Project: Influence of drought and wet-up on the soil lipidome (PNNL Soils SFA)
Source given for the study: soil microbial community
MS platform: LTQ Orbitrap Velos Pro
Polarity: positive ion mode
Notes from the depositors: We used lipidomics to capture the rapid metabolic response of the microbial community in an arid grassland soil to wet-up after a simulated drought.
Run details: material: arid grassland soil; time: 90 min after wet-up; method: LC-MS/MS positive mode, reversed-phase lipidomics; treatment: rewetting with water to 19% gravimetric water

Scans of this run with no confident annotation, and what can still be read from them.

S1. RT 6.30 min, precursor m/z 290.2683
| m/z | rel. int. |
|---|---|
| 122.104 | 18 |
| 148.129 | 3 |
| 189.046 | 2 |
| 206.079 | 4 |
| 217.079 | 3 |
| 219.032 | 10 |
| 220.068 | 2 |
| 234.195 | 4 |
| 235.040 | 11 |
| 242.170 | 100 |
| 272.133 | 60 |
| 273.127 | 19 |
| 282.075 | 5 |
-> Tentative composition C16H36NO3+. Some main peaks are unassigned, so the spectrum may be mixed.

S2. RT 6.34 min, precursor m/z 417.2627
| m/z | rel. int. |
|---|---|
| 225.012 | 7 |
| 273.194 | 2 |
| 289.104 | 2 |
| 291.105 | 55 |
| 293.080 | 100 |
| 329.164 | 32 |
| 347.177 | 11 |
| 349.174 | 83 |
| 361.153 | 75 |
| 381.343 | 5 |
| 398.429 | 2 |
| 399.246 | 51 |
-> The ion is C25H37O5+. A better scan would help confirm this. Some main peaks are unassigned, so the spectrum may be mixed.

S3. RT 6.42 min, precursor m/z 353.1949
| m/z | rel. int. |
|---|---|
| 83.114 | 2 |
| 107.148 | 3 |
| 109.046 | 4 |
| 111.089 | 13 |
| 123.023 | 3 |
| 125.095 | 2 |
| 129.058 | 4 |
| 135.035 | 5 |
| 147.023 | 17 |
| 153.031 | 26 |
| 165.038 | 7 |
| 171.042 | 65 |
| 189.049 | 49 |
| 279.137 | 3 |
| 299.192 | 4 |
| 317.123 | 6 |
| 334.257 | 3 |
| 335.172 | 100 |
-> The ion is C19H29O6+. A better scan would help confirm this. Some main peaks are unassigned, so the spectrum may be mixed.

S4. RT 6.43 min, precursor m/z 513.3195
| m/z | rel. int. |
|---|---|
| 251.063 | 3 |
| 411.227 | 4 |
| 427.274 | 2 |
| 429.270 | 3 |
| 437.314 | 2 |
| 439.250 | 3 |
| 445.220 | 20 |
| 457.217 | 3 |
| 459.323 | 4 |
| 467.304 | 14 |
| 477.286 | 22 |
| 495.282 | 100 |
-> The ion is C31H45O6+. A better scan would help confirm this. Some main peaks are unassigned, so the spectrum may be mixed.

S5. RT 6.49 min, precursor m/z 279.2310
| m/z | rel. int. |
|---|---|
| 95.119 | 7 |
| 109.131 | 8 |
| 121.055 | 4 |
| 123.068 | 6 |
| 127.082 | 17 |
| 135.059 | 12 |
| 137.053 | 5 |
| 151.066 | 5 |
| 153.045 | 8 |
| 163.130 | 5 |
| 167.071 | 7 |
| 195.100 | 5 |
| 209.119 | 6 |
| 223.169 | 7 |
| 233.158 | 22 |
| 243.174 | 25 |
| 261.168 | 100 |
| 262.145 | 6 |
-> The ion is C18H31O2+. A better scan would help confirm this. Some main peaks are unassigned, so the spectrum may be mixed.

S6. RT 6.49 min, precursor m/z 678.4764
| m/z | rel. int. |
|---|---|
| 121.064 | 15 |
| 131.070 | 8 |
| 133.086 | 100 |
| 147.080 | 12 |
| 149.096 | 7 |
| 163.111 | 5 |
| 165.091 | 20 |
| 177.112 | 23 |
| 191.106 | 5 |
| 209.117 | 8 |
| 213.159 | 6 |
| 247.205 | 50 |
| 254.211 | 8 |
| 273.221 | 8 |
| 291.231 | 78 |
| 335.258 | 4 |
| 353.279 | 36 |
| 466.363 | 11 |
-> [M+NH4]+ of C35H64O11; a weak lead is CCCCCCCCCc1ccc(OCCOCCOCCOCCOCCOCCOCCOCCOCCOCCO)cc1 or something close to it. (p = 0.52).
Annotated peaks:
  466.363: C28H50O5+•
  335.258: C21H35O3+
  291.231: C19H31O2+
  273.221: C19H29O+
  254.211: C15H28NO2+
  247.205: C17H27O+
  209.117: C12H17O3+
  191.106: C12H15O2+
  177.112: C8H17O4+
  165.091: C10H13O2+
  163.111: C11H15O+
  149.096: C10H13O+
  147.080: C10H11O+
  133.086: C6H13O3+
  131.070: C6H11O3+
  121.064: C8H9O+
Chance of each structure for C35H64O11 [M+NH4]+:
  CCCCCCCCCc1ccc(OCCOCCOCCOCCOCCOCCOCCOCCOCCOCCO)cc1: 0.34
  CC(C)CC(C)CC(C)c1ccc(OCCOCCOCCOCCOCCOCCOCCOCCOCCOCCO)cc1: 0.06
  CCC(C)CCC(CC)c1ccc(OCCOCCOCCOCCOCCOCCOCCOCCOCCOCCO)cc1: 0.06
  CCCCCCC(C)(C)c1ccc(OCCOCCOCCOCCOCCOCCOCCOCCOCCOCCO)cc1: 0.04
  CC(C)CCCCCCc1ccc(OCCOCCOCCOCCOCCOCCOCCOCCOCCOCCO)cc1: 0.03
  not listed: 0.47

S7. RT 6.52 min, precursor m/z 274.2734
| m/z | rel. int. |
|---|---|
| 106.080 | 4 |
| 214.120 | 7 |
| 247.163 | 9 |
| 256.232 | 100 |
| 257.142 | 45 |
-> The ion is C16H36NO2+. Some main peaks are unassigned, so the spectrum may be mixed.

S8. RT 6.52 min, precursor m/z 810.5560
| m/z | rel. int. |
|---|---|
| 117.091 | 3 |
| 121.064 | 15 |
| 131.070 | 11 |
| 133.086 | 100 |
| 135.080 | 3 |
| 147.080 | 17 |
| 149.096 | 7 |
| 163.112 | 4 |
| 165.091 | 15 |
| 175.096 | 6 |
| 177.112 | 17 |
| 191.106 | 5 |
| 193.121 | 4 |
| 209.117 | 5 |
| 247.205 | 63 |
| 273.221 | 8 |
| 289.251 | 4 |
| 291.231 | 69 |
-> [M+NH4]+ of C41H76O14; a weak lead is CCCCCCCCCc1ccc(OCCOCCOCCOCCOCCOCCOCCOCCOCCOCCOCCOCCOCCO)cc1 or something close to it. (p = 0.53).
Annotated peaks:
  291.231: C19H31O2+
  273.221: C19H29O+
  247.205: C17H27O+
  209.117: C12H17O3+
  193.121: C12H17O2+
  191.106: C12H15O2+
  177.112: C8H17O4+
  175.096: C8H15O4+
  165.091: C10H13O2+
  163.112: C11H15O+
  149.096: C10H13O+
  147.080: C10H11O+
  133.086: C6H13O3+
  131.070: C6H11O3+
  121.064: C8H9O+
Chance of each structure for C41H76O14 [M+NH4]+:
  CCCCCCCCCc1ccc(OCCOCCOCCOCCOCCOCCOCCOCCOCCOCCOCCOCCOCCO)cc1: 0.38
  CCC(C)CCC(CC)c1ccc(OCCOCCOCCOCCOCCOCCOCCOCCOCCOCCOCCOCCOCCO)cc1: 0.06
  CCCCCCC(C)(C)c1ccc(OCCOCCOCCOCCOCCOCCOCCOCCOCCOCCOCCOCCOCCO)cc1: 0.05
  CCCCCC(C)(CC)c1ccc(OCCOCCOCCOCCOCCOCCOCCOCCOCCOCCOCCOCCOCCO)cc1: 0.04
  not listed: 0.47

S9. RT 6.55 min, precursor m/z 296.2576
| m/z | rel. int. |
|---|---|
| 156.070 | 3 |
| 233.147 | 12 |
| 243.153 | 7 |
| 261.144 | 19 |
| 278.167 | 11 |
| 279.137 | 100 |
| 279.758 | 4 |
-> Tentative composition C18H34NO2+. Some main peaks are unassigned, so the spectrum may be mixed.

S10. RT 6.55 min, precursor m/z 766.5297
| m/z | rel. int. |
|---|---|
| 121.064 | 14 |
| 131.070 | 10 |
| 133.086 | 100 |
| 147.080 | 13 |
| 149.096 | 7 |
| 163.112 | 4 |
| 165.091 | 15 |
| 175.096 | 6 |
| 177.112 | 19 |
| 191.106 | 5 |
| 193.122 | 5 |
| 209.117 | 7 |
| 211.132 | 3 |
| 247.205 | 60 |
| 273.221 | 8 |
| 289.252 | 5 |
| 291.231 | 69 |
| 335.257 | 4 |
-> [M+NH4]+ of C39H72O13; a weak lead is CCCCCCCCCc1ccc(OCCOCCOCCOCCOCCOCCOCCOCCOCCOCCOCCOCCO)cc1 or something close to it. Class: Phenol ethers. (p = 0.53).
Annotated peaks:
  291.231: C19H31O2+
  289.252: C20H33O+
  273.221: C19H29O+
  247.205: C17H27O+
  209.117: C12H17O3+
  193.122: C12H17O2+
  191.106: C12H15O2+
  177.112: C8H17O4+
  175.096: C8H15O4+
  165.091: C10H13O2+
  163.112: C11H15O+
  149.096: C10H13O+
  147.080: C10H11O+
  133.086: C6H13O3+
  131.070: C6H11O3+
  121.064: C8H9O+
Chance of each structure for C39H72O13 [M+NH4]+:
  CCCCCCCCCc1ccc(OCCOCCOCCOCCOCCOCCOCCOCCOCCOCCOCCOCCO)cc1: 0.36
  CCC(C)CCC(CC)c1ccc(OCCOCCOCCOCCOCCOCCOCCOCCOCCOCCOCCOCCO)cc1: 0.04
  CCCCCCC(C)(C)c1ccc(OCCOCCOCCOCCOCCOCCOCCOCCOCCOCCOCCOCCO)cc1: 0.03
  not listed: 0.57

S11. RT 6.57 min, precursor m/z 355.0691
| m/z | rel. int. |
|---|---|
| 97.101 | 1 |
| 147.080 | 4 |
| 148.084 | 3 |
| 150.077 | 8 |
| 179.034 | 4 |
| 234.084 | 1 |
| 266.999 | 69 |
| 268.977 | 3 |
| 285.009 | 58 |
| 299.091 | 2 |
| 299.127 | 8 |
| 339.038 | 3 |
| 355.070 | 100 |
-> Likely siloxane background ion. (p = 0.95)

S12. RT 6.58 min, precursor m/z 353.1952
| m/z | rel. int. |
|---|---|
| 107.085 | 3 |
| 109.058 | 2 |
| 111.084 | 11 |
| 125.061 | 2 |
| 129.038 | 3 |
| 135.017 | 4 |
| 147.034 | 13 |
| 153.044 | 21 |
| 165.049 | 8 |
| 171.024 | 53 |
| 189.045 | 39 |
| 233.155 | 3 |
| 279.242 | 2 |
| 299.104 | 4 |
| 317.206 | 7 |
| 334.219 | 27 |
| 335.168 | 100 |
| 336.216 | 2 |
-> The ion is C19H29O6+. A better scan would help confirm this. Some main peaks are unassigned, so the spectrum may be mixed.

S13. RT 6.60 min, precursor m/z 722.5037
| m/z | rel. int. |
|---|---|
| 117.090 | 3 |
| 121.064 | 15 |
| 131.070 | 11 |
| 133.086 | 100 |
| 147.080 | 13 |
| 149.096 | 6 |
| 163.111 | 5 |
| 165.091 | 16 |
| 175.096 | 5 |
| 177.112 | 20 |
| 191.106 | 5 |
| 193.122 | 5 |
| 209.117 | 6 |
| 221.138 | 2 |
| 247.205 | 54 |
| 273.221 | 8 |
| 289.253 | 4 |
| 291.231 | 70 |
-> [M+NH4]+ of C37H68O12; a weak lead is CCCCCCCCCc1ccc(OCCOCCOCCOCCOCCOCCOCCOCCOCCOCCOCCO)cc1 or something close to it. Class: Phenol ethers. (p = 0.53).
Annotated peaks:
  291.231: C19H31O2+
  273.221: C19H29O+
  247.205: C17H27O+
  209.117: C12H17O3+
  193.122: C12H17O2+
  191.106: C12H15O2+
  177.112: C8H17O4+
  175.096: C8H15O4+
  165.091: C10H13O2+
  163.111: C11H15O+
  149.096: C10H13O+
  147.080: C10H11O+
  133.086: C6H13O3+
  131.070: C6H11O3+
  121.064: C8H9O+
Chance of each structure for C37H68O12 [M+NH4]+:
  CCCCCCCCCc1ccc(OCCOCCOCCOCCOCCOCCOCCOCCOCCOCCOCCO)cc1: 0.39
  CCCCCCC(C)(C)c1ccc(OCCOCCOCCOCCOCCOCCOCCOCCOCCOCCOCCO)cc1: 0.05
  CCC(C)CCC(CC)c1ccc(OCCOCCOCCOCCOCCOCCOCCOCCOCCOCCOCCO)cc1: 0.05
  CCCCCC(C)(CC)c1ccc(OCCOCCOCCOCCOCCOCCOCCOCCOCCOCCOCCO)cc1: 0.04
  not listed: 0.47

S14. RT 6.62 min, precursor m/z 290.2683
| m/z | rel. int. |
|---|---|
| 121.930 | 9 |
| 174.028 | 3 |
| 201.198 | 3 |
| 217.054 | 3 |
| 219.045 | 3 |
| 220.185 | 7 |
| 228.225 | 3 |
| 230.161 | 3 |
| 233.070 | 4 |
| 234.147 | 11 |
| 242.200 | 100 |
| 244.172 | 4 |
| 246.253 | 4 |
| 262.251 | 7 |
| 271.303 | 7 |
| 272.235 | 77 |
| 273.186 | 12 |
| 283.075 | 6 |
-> Tentative composition C16H36NO3+. Some main peaks are unassigned, so the spectrum may be mixed.

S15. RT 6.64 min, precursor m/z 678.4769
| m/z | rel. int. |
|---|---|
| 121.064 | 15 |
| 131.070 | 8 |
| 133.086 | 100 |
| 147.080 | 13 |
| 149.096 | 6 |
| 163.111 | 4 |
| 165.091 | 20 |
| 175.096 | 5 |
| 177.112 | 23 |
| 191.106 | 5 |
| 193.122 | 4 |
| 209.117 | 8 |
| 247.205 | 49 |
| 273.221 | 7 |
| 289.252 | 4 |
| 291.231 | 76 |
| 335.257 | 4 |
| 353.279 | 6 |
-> [M+NH4]+ of C35H64O11; a weak lead is CCCCCCCCCc1ccc(OCCOCCOCCOCCOCCOCCOCCOCCOCCOCCO)cc1 or something close to it. Class: Phenol ethers. (p = 0.53).
Annotated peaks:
  335.257: C21H35O3+
  291.231: C19H31O2+
  273.221: C19H29O+
  247.205: C17H27O+
  209.117: C12H17O3+
  191.106: C12H15O2+
  177.112: C8H17O4+
  175.096: C8H15O4+
  165.091: C10H13O2+
  149.096: C10H13O+
  147.080: C10H11O+
  133.086: C6H13O3+
  131.070: C6H11O3+
  121.064: C8H9O+
Chance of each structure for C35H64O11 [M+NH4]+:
  CCCCCCCCCc1ccc(OCCOCCOCCOCCOCCOCCOCCOCCOCCOCCO)cc1: 0.34
  CC(C)CC(C)CC(C)c1ccc(OCCOCCOCCOCCOCCOCCOCCOCCOCCOCCO)cc1: 0.06
  CCC(C)CCC(CC)c1ccc(OCCOCCOCCOCCOCCOCCOCCOCCOCCOCCO)cc1: 0.06
  CCCCCCC(C)(C)c1ccc(OCCOCCOCCOCCOCCOCCOCCOCCOCCOCCO)cc1: 0.04
  CC(C)CCCCCCc1ccc(OCCOCCOCCOCCOCCOCCOCCOCCOCCOCCO)cc1: 0.03
  not listed: 0.47

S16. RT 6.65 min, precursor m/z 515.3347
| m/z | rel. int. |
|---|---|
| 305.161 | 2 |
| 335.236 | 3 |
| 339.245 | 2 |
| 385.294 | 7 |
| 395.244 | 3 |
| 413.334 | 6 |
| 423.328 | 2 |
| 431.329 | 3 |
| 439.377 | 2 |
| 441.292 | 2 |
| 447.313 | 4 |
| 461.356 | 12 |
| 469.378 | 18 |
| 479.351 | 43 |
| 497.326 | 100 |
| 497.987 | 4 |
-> C31H47O6+; most likely C31H46O6 as [M+H]+. No structure assigned. A better scan would help confirm this. (p = 0.80).
Annotated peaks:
  497.326: C31H45O5+ (loss of H2O)
  385.294: C22H41O5+ (loss of C9H6O)

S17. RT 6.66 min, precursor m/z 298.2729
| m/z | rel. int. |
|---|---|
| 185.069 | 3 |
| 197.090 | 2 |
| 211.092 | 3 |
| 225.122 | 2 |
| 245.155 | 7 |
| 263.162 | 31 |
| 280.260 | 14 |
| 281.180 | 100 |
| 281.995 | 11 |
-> Tentative composition C18H36NO2+. Some main peaks are unassigned, so the spectrum may be mixed.

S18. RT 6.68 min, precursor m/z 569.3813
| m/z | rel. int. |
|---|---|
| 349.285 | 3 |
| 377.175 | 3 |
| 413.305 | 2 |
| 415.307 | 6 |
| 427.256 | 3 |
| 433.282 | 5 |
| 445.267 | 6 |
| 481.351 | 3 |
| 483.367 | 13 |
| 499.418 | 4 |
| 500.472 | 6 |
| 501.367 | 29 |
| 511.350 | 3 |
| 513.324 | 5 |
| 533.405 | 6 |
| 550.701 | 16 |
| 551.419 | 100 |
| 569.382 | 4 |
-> The ion is C35H53O6+. A better scan would help confirm this. Some main peaks are unassigned, so the spectrum may be mixed.

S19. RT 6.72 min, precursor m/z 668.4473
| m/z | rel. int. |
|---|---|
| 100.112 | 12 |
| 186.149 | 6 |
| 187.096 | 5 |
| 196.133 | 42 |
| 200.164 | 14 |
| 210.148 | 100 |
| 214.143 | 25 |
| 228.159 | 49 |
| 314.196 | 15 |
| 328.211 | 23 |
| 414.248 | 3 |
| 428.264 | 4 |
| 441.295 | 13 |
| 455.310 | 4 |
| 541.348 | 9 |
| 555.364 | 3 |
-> [M+H]+ of C35H61N3O9; a weak lead is CCC(C)C1C(=O)OC(C(C)C)C(=O)N(C)C(CC(C)C)C(=O)OC(C(C)C)C(=O)N(C)C(C(C)C)C(=O)OC(C(C)C)C(=O)N1C or something close to it. Class: Peptidomimetics. (p = 0.52).
Annotated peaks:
  541.348: C28H49N2O8+ (loss of C7H13NO)
  441.295: C23H41N2O6+
  428.264: C22H38NO7+
  328.211: C17H30NO5+
  314.196: C16H28NO5+
  228.159: C12H22NO3+
  214.143: C11H20NO3+
  210.148: C12H20NO2+
  200.164: C11H22NO2+
  196.133: C11H18NO2+
  187.096: C9H15O4+
  186.149: C10H20NO2+
  100.112: C6H14N+
Chance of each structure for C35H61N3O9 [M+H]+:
  Enniatin A1, CCC(C)C1C(=O)OC(C(C)C)C(=O)N(C)C(C(C)CC)C(=O)OC(C(C)C)C(=O)N(C)C(C(C)C)C(=O)OC(C(C)C)C(=O)N1C: 0.30
  CCC(C)C1C(=O)OC(C(C)C)C(=O)N(C)C(CC(C)C)C(=O)OC(C(C)C)C(=O)N(C)C(C(C)C)C(=O)OC(C(C)C)C(=O)N1C: 0.07
  Enniatin E, CCC(C)C1C(=O)OC(C(C)C)C(=O)N(C)C(C(C)C)C(=O)OC(C(C)C)C(=O)N(C)C(CC(C)C)C(=O)OC(C(C)C)C(=O)N1C: 0.04
  CCC(C)C1C(=O)OC(C(C)C)C(=O)N(C)C(C(C)C)C(=O)OC(C(C)C)C(=O)N(C)C(C(C)C)C(=O)OC(CC(C)C)C(=O)N1C: 0.03
  not listed: 0.56

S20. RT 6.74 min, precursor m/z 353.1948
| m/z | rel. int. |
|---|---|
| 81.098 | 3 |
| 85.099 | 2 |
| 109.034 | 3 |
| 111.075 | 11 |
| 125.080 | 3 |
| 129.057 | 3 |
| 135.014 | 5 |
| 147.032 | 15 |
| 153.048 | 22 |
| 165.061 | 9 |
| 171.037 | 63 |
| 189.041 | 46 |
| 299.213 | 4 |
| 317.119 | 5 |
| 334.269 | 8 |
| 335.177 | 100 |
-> The ion is C19H29O6+. A better scan would help confirm this. Some main peaks are unassigned, so the spectrum may be mixed.

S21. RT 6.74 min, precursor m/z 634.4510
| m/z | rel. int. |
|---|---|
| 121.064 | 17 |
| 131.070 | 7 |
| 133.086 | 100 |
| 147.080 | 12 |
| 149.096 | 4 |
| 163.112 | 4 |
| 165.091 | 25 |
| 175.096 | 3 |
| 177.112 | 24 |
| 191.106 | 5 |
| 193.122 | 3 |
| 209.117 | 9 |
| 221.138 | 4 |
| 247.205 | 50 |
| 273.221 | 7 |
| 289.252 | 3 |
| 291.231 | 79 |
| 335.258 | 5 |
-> Tentatively Nonoxynol-9, CCCCCCCCCc1ccc(OCCOCCOCCOCCOCCOCCOCCOCCOCCO)cc1 (C33H60O10, [M+NH4]+). Class: Phenol ethers. (p = 0.52).
Annotated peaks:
  335.258: C21H35O3+
  291.231: C19H31O2+
  273.221: C19H29O+
  247.205: C17H27O+
  209.117: C12H17O3+
  191.106: C12H15O2+
  177.112: C8H17O4+
  165.091: C10H13O2+
  163.112: C11H15O+
  149.096: C10H13O+
  147.080: C10H11O+
  133.086: C6H13O3+
  131.070: C6H11O3+
  121.064: C8H9O+
Chance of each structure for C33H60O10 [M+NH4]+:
  Nonoxynol-9, CCCCCCCCCc1ccc(OCCOCCOCCOCCOCCOCCOCCOCCOCCO)cc1: 0.52
  CCC(C)CCC(CC)c1ccc(OCCOCCOCCOCCOCCOCCOCCOCCOCCO)cc1: 0.07
  CCC(C)CC(C)(CC)c1ccc(OCCOCCOCCOCCOCCOCCOCCOCCOCCO)cc1: 0.06
  CCCCCCC(C)(C)c1ccc(OCCOCCOCCOCCOCCOCCOCCOCCOCCO)cc1: 0.05
  not listed: 0.30

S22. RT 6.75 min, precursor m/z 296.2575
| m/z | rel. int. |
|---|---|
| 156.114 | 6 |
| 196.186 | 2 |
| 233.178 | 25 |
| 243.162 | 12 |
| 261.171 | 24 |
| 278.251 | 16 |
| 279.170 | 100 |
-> The ion is C18H34NO2+. A better scan would help confirm this. Some main peaks are unassigned, so the spectrum may be mixed.

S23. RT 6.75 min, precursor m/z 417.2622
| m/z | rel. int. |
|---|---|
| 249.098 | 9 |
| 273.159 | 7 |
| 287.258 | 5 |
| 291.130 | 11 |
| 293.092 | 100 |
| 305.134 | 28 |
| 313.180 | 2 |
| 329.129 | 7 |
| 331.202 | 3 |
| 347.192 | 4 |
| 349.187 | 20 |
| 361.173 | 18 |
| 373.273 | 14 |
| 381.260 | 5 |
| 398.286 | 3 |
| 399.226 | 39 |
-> The ion is C25H37O5+. A better scan would help confirm this. Some main peaks are unassigned, so the spectrum may be mixed.

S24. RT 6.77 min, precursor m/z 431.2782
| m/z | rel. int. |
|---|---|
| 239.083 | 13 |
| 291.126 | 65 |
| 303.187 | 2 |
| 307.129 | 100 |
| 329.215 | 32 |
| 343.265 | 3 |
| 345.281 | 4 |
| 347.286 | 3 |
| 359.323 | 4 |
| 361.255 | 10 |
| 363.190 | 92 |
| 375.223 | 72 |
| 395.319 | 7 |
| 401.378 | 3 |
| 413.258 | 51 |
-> The ion is C26H39O5+. A better scan would help confirm this. Some main peaks are unassigned, so the spectrum may be mixed.

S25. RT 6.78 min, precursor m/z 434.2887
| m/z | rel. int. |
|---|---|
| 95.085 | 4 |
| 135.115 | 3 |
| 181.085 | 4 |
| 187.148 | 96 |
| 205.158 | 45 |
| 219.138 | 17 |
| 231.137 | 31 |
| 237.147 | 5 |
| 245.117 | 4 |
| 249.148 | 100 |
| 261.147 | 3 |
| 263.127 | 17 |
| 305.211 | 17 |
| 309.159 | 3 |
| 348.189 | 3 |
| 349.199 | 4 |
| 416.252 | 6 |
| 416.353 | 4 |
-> Tentative composition C25H40NO5+. (p = 0.72).
Annotated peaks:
  305.211: C19H29O3+ (loss of C6H11NO2)
  263.127: C15H19O4+ (loss of C10H21NO)
  249.148: C15H21O3+ (loss of C10H19NO2)
  245.117: C15H17O3+ (loss of C10H23NO2)
  237.147: C14H21O3+ (loss of C11H19NO2)
  231.137: C15H19O2+
  219.138: C14H19O2+
  205.158: C14H21O+
  187.148: C14H19+
